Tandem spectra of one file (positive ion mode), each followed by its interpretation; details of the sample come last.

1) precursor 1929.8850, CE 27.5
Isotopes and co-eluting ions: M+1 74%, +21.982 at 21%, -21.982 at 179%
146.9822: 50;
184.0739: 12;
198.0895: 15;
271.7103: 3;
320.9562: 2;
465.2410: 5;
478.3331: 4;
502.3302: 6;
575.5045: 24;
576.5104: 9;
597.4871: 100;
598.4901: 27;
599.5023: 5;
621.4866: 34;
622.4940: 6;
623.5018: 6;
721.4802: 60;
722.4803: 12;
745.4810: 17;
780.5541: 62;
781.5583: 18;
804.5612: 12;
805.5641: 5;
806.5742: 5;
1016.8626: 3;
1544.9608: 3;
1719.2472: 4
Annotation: Likely multiply charged ion. This ion alone may not settle the call. Confidence 0.90. Eluted at 9.1 min.

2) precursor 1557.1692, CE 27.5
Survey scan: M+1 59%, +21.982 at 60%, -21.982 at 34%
125.0000: 3;
146.9819: 5;
184.0739: 100 [C5H15NO4P+];
185.0768: 7;
273.3972: 3;
623.5079: 4;
660.5150: 5;
737.2437: 3;
745.7493: 4;
1099.4884: 4;
1146.6375: 4
Annotation: [2M+NH4]+ of C43H80NO8P; a weak lead is PE-NMe2(18:2(9Z,12Z)/18:1(9Z)), CCCCCC=CCC=CCCCCCCCC(=O)OCC(COP(=O)(O)OCCN(C)C)OC(=O)CCCCCCCC=CCCCCCCCC or something close to it. This ion alone may not settle the call. Confidence 0.51. Eluted at 9.8 min.

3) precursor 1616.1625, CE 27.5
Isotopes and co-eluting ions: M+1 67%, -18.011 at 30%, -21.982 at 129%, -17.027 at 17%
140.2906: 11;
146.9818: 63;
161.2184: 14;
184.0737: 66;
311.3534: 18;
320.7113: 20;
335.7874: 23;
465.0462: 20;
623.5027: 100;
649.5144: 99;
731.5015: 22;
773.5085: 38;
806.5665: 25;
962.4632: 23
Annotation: Best ion formula, uncertain: C92H165N2O16P2+. This ion alone may not settle the call. Some main peaks are unassigned, so the spectrum may be mixed. Eluted at 10.2 min.

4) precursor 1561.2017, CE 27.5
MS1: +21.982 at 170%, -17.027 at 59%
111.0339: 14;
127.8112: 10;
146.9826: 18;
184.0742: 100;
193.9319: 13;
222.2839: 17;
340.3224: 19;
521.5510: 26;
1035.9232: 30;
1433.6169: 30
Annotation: Best ion formula, uncertain: C86H168N3O16P2+. This ion alone may not settle the call. Some main peaks are unassigned, so the spectrum may be mixed. Eluted at 11.5 min.

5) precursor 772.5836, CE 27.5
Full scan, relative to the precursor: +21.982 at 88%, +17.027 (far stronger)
91.9528: 7;
184.0740: 100 [C5H15NO4P+];
185.0781: 5;
578.1202: 2;
689.7250: 3
Annotation: Best ion formula, uncertain: C43H83NO8P+. Likely class: Glycerophospholipids. Confidence 0.88. Eluted at 11.5 min.

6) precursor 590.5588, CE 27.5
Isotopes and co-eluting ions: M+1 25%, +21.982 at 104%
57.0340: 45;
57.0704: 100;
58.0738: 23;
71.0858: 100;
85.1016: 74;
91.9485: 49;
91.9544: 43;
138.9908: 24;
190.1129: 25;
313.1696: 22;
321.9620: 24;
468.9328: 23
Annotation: Composition C39H73O3+; not identified further. The selected precursor is its M+1 isotope peak. Confidence 0.94. Eluted at 12.4 min.

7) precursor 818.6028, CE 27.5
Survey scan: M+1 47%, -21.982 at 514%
57.0340: 14 [C3H5O+];
57.0704: 30 [C4H9+];
58.9785: 5;
63.0859: 6;
71.0859: 44 [C5H11+];
85.1016: 35 [C6H13+];
86.0967: 64 [C5H12N+];
87.1022: 5;
91.9529: 17;
92.9195: 4;
146.9823: 100 [C2H5NaO4P+];
184.0739: 14;
205.2342: 5;
463.4271: 5;
598.4428: 5;
613.5537: 21;
622.4142: 6;
635.5397: 84;
759.5356: 66 [C43H77NaO7P+ (C3H9N lost)];
818.6002: 6 [C46H86NNaO7P+ (precursor)]
Annotation: Ion C46H86NNaO7P+, likely [M+Na]+ of C46H86NO7P; structure open. Likely class: Glycerophospholipids. Confidence 0.89. Eluted at 12.6 min.

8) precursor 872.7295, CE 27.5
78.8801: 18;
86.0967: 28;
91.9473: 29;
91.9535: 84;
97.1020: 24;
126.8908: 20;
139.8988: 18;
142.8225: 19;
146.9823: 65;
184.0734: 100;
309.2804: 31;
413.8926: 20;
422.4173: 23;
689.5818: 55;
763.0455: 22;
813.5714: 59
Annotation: Low-mass fragments fit 97.1020 C7H13+, 86.0967 C5H12N+. The spectrum may be mixed. Eluted at 14.8 min.

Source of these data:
Mass spectrometer: Thermo Q Exactive Orbitrap
Run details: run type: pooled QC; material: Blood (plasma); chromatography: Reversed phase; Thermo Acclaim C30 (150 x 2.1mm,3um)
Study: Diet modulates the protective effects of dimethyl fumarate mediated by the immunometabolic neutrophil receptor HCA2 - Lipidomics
